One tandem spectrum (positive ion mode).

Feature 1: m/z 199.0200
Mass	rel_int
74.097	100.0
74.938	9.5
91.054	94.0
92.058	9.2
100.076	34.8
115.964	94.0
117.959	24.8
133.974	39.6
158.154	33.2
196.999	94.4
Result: Formula: undetermined. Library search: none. Elutes at 7.5 min.

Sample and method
Source given for the study: C57BL/6N
Instrument: Q Exactive
Extract: methanol-water (1:1)
Time: necropsy
Method: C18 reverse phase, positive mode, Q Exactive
Latitude and longitude as deposited: 42.06 N, 87.67 W
Material: rodent bedding
Title: ONR Primary - Stool
Repository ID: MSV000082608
